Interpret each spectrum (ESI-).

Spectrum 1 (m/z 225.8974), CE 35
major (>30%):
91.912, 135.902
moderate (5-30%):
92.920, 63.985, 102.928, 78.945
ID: Likely inorganic or metal-containing ion. Confidence 0.80. Observed at 155 s.

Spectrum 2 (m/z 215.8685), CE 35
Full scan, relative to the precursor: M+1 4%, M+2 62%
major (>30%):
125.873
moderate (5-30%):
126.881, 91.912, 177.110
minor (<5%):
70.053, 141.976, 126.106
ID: Likely inorganic or metal-containing ion. Confidence 0.80. Observed at 155 s.

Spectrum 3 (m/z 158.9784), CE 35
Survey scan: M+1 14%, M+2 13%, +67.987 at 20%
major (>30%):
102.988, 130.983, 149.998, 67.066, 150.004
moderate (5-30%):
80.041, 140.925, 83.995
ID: Probably not a sample metabolite as such: magnesium adduct ion, MgC3H3O6-. A better scan would help confirm this. Confidence 0.84. Observed at 155 s.

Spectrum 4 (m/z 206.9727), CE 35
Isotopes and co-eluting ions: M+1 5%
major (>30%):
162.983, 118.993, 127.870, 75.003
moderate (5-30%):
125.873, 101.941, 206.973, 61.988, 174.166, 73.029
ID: Likely inorganic or metal-containing ion. Confidence 0.80. Observed at 156 s.

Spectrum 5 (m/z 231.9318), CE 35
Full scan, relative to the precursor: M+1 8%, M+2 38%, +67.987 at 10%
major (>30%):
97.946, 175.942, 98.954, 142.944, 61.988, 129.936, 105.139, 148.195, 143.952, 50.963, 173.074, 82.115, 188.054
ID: Likely inorganic or metal-containing ion. Confidence 0.80. Observed at 156 s.

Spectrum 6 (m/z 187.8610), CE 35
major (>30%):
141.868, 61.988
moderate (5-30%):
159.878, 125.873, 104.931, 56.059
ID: Likely inorganic or metal-containing ion. Confidence 0.80. Observed at 157 s.

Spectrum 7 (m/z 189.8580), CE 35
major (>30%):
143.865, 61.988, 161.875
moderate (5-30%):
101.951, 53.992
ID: Likely inorganic or metal-containing ion. Confidence 0.80. Observed at 157 s.

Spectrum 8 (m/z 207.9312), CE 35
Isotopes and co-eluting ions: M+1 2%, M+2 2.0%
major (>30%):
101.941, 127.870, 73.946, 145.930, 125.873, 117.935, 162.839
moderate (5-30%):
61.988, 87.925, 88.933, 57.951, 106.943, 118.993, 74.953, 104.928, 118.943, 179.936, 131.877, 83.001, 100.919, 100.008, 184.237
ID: Likely inorganic or metal-containing ion. Confidence 0.80. Observed at 158 s.

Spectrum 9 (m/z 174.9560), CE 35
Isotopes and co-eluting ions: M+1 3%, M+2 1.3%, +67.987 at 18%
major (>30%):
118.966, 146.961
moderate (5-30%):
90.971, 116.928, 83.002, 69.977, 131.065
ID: Probably not a sample metabolite as such: calcium adduct ion, CaC3H3O6-. Confidence 0.89. Observed at 158 s.

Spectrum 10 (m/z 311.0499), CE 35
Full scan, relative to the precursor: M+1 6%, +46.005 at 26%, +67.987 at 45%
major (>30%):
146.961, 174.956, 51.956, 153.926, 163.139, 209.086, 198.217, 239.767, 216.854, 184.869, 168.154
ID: Ion formula C10H12N2NaO8-; adduct and structure open. Another ion of the same compound would help confirm this. Much of the strong signal is not assigned to this ion. Observed at 158 s.

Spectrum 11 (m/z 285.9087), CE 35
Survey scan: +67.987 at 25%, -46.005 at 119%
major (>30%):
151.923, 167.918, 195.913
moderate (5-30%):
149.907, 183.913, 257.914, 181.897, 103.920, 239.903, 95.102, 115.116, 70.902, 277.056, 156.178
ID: Likely inorganic or metal-containing ion. Confidence 0.80. Observed at 159 s.

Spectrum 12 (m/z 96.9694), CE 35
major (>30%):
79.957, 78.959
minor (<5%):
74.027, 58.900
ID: Likely inorganic or metal-containing ion. Confidence 0.65. The spectrum may be mixed. Observed at 159 s.

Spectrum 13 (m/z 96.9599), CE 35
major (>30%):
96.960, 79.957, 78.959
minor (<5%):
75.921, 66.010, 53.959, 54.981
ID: Likely inorganic or metal-containing ion. Confidence 0.65. Observed at 160 s.

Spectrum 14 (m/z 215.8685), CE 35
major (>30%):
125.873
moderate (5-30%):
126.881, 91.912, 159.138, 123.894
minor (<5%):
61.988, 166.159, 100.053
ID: Likely inorganic or metal-containing ion. Confidence 0.80. Observed at 160 s.

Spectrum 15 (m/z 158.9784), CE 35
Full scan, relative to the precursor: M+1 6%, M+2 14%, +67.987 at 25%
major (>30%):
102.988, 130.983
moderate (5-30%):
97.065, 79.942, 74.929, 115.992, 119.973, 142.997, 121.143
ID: Probably not a sample metabolite as such: magnesium adduct ion, MgC3H3O6-. A better scan would help confirm this. Confidence 0.84. Observed at 160 s.

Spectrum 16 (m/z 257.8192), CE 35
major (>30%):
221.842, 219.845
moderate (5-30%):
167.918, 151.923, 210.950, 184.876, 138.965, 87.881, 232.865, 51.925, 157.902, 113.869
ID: Likely inorganic or metal-containing ion. Confidence 0.80. Observed at 160 s.

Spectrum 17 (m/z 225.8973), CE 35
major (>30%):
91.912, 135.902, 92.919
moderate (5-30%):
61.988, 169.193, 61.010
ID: Likely inorganic or metal-containing ion. Confidence 0.80. Observed at 160 s.

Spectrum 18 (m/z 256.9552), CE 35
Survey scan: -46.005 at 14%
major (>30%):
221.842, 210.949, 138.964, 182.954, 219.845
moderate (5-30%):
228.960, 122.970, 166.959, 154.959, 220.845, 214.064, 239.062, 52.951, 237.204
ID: Likely inorganic or metal-containing ion. Confidence 0.80. Observed at 160 s.

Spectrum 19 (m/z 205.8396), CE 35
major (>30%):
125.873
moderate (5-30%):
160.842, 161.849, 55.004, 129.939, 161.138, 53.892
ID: Likely inorganic or metal-containing ion. Confidence 0.80. Observed at 160 s.

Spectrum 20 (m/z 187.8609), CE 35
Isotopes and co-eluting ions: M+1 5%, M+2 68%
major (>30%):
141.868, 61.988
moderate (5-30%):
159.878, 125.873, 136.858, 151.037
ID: Likely inorganic or metal-containing ion. A better scan would help confirm this. Confidence 0.78. Observed at 161 s.

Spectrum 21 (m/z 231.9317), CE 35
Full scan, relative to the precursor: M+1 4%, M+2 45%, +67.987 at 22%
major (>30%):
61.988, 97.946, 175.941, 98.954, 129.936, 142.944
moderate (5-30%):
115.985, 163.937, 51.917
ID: Likely inorganic or metal-containing ion. Confidence 0.80. Observed at 162 s.

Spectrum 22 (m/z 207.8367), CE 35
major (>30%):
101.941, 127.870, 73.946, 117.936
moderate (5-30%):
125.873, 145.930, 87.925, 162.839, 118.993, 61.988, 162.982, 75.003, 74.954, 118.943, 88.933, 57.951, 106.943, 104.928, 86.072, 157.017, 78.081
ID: Likely inorganic or metal-containing ion. Confidence 0.80. The spectrum may be mixed. Observed at 162 s.

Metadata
Organism or sample type: Vibrio cholerae
Instrument: Thermo Fusion Orbitrap
Material: bacterial cells
Method: rp neg
Strain: N16961 background
Study: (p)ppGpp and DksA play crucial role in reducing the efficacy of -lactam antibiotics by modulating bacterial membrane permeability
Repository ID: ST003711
